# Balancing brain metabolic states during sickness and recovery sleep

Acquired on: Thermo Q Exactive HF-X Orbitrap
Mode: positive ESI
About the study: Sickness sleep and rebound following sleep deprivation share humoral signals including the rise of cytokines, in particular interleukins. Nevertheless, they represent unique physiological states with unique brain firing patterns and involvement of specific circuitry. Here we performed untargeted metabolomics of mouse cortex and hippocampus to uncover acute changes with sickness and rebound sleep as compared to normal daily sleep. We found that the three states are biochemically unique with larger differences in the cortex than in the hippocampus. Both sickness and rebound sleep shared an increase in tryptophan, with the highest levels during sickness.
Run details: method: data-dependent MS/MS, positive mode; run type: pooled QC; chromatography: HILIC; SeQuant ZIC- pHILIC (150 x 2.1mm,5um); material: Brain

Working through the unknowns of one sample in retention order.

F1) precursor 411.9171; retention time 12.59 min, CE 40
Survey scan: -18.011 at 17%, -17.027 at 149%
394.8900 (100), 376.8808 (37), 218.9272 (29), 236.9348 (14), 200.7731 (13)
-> Reads as inorganic or metal-containing ion.

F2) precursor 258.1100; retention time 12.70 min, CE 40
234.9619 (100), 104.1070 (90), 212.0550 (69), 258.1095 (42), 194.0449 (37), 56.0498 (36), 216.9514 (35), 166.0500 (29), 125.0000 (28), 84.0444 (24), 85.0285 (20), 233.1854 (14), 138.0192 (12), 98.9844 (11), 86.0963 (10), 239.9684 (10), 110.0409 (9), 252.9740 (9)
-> Ion formula probably C8H21NO6P+.

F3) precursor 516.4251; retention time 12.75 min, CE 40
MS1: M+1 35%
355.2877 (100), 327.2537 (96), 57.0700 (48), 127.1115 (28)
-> The ion is C29H58NO6+. Likely class: Glycerolipids.
Peak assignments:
57.0700: C4H9+
127.1115: C8H15O+
327.2537: C19H35O4+

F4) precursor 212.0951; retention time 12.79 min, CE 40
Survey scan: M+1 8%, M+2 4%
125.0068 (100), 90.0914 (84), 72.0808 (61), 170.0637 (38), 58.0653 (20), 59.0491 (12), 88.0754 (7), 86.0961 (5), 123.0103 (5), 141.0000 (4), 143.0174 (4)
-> Ion C7H18NO4S+, likely [M+H]+ of C7H17NO4S; structure open. Likely class: Organic sulfonic acids and derivatives.
Peak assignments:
58.0653: C3H8N+
59.0491: C3H7O+
72.0808: C4H10N+
86.0961: C5H12N+
88.0754: C4H10NO+
90.0914: C4H12NO+
123.0103: C3H7O3S+ (loss of C4H11NO)
Ranked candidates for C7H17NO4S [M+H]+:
C[N+](C)(CCO)CCCS(=O)(=O)[O-], p=0.33
CCN(CCO)CCCS(=O)(=O)O (in silico), p=0.04
none of these, p=0.63

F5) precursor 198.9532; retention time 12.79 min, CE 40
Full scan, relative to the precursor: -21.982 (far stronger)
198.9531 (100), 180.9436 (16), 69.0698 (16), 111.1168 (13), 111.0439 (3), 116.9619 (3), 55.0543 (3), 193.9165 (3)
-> The ion is CH6NaO6P2+. This ion alone may not settle the call.

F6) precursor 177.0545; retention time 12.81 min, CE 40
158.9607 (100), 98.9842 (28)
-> Reads as calcium adduct ion (CaC4H13N2O3+). The spectrum may be mixed.

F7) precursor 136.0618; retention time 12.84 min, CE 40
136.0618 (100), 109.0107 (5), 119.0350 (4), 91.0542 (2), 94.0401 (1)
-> The ion is C5H6N5+. The spectrum may be mixed.

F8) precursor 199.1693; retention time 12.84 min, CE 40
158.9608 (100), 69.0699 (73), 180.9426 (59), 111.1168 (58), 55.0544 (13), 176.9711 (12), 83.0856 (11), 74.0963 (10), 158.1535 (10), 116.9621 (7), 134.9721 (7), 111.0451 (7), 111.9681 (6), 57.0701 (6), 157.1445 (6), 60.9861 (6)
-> The ion is C12H23O2+. The spectrum may be mixed.

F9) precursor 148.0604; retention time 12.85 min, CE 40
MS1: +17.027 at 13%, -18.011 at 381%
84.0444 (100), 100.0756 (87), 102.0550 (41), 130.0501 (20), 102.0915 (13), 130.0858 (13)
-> [M+H]+ of C5H9NO4; best candidate, uncertain: glutamic acid, NC(CCC(=O)O)C(=O)O. Likely class: Carboxylic acids and derivatives.
Peak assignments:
84.0444: C4H6NO+ (loss of CH2O2 + H2O)
102.0550: C4H8NO2+ (loss of CH2O2)
130.0501: C5H8NO3+ (loss of H2O)
Ranked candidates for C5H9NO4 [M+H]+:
glutamic acid, NC(CCC(=O)O)C(=O)O, p=0.58
none of these, p=0.42

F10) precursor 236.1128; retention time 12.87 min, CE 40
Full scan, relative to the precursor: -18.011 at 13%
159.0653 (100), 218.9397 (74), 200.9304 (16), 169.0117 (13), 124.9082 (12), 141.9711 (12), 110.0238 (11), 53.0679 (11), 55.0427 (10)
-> Likely triacetin, CC(=O)OCC(COC(C)=O)OC(C)=O or a close isomer (C9H14O6, [M+NH4]+).

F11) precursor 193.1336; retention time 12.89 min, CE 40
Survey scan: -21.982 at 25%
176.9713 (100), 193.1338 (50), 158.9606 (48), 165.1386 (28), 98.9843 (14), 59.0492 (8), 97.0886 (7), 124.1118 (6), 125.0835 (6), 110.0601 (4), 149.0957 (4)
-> Mass differences fit CO to 165.1386. Small ions: 165.1386 C10H17N2+, 124.1118 C8H14N+, 59.0492 C3H7O+. No formula scored well. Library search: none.

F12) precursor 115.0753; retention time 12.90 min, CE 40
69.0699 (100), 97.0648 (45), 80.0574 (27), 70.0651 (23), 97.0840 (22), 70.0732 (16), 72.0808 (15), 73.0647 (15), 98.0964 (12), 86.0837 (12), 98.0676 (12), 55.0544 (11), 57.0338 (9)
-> Mass differences fit H2O to 97.0648, CH2O2 to 69.0699. Small ions: 97.0648 C6H9O+, 73.0647 C4H9O+, 70.0651 C4H8N+, 69.0699 C5H9+, 57.0338 C3H5O+, 55.0544 C4H7+. Possible markers: 70.0651 (proline immonium). No formula scored well. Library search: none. The spectrum may be mixed.

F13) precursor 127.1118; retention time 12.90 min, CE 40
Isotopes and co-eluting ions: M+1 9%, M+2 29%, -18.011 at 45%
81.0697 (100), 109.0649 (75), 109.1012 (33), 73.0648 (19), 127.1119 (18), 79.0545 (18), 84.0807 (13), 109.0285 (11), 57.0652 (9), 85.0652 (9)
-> Mass differences fit H2O to 109.1012, C2H6O to 81.0697. Small ions: 109.1012 C8H13+, 85.0652 C5H9O+, 84.0807 C5H10N+, 81.0697 C6H9+, 73.0648 C4H9O+. No formula scored well. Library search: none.

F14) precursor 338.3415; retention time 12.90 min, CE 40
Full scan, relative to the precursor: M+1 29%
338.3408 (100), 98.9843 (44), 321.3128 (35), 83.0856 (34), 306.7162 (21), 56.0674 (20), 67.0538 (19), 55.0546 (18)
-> Ion formula probably C22H44NO+.

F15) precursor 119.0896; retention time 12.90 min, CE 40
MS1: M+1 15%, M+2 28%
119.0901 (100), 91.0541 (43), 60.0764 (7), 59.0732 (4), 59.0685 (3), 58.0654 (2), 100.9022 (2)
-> No formula scored well. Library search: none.

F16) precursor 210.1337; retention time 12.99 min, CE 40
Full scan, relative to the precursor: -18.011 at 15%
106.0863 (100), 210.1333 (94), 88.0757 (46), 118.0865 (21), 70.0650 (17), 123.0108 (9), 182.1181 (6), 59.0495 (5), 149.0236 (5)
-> Likely bis-tris, OCCN(CCO)C(CO)(CO)CO or a close isomer (C8H19NO5, [M+H]+). Likely class: Organonitrogen compounds.
Peak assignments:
59.0495: C3H7O+
70.0650: C4H8N+
88.0757: C4H10NO+
106.0863: C4H12NO2+
118.0865: C5H12NO2+ (loss of C3H8O3)
210.1333: C8H20NO5+ (precursor)
Ranked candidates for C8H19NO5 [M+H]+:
bis-tris, OCCN(CCO)C(CO)(CO)CO, p=0.43
none of these, p=0.57

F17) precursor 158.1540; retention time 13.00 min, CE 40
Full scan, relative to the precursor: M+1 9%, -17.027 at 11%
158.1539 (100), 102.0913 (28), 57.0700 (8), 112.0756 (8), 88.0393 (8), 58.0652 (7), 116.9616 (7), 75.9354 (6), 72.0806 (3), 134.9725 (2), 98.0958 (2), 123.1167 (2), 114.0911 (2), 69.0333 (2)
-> Ion C9H20NO+, likely [M+H]+ of C9H19NO; structure open.
Peak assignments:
57.0700: C4H9+
58.0652: C3H8N+
69.0333: C4H5O+ (loss of C5H15N)
72.0806: C4H10N+ (loss of C5H10O)
98.0958: C6H12N+ (loss of C3H8O)
102.0913: C5H12NO+ (loss of C4H8)
114.0911: C6H12NO+ (loss of C3H8)
123.1167: C9H15+ (loss of H2O + NH3)
158.1539: C9H20NO+ (precursor)

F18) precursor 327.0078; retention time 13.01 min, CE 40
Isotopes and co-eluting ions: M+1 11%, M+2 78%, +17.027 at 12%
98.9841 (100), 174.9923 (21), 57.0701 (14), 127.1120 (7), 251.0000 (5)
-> Ion formula probably C9H19Cl3O4P+. Likely class: Organic phosphoric acids and derivatives.
Peak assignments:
57.0701: C4H9+
127.1120: C8H15O+
Ranked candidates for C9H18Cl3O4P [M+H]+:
Tris(1-chloro-2-propyl)phosphate, CC(CCl)OP(=O)(OC(C)CCl)OC(C)CCl, p=0.30
Tris(2-chloropropyl) phosphate, CC(Cl)COP(=O)(OCC(C)Cl)OCC(C)Cl, p=0.04
none of these, p=0.66

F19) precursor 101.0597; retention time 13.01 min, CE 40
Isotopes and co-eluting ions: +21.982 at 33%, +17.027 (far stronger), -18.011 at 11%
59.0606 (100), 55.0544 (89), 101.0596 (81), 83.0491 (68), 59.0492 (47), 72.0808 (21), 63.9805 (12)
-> Ion C5H9O2+, likely [M+H]+ of C5H8O2; structure open.
Peak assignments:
55.0544: C4H7+ (loss of CH2O2)
59.0492: C3H7O+ (loss of C2H2O)
83.0491: C5H7O+ (loss of H2O)
101.0596: C5H9O2+ (precursor)
Ranked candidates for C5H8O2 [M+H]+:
5-valerolactone, O=C1CCCCO1, p=0.14
4-pentenoic acid, C=CCCC(=O)O, p=0.08
Gamma-Valerolactone, CC1CCC(=O)O1, p=0.06
Tiglic acid, CC=C(C)C(=O)O, p=0.04
Acetylacetone, CC(=O)CC(C)=O, p=0.03
none of these, p=0.65

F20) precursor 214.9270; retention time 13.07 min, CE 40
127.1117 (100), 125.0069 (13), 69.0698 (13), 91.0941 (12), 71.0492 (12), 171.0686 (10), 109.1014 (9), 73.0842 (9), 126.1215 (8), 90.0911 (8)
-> The ion is CH6KO6P2+. This ion alone may not settle the call. The spectrum may be mixed.

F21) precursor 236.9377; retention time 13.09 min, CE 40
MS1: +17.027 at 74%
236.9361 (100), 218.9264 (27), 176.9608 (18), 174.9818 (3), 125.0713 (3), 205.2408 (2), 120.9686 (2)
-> Reads as inorganic or metal-containing ion.

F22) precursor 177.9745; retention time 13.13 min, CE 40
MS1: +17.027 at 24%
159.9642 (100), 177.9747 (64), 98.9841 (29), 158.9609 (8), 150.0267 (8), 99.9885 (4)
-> The ion is CH7O6P2+. What was isolated is the M+1 isotope of that ion.

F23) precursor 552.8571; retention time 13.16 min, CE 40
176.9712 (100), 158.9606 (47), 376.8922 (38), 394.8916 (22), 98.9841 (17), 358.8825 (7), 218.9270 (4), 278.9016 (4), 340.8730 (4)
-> Reads as inorganic or metal-containing ion. The spectrum may be mixed.

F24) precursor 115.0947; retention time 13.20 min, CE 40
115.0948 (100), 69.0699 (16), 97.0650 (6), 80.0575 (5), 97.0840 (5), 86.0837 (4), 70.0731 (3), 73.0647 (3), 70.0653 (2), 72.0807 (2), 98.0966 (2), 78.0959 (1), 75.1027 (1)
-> Ion C6H12NO+, likely [M+H]+ of C6H11NO; structure open. What was isolated is the M+1 isotope of that ion. The spectrum may be mixed.

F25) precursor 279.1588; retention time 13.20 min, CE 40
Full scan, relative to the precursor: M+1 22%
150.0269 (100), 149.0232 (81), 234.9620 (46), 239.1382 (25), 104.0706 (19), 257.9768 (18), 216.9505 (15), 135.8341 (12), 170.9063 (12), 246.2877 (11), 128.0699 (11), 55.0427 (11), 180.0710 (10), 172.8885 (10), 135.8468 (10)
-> Ion C16H23O4+, likely [M+H]+ of C16H22O4; structure open. Much of the strong signal is not assigned to this ion.
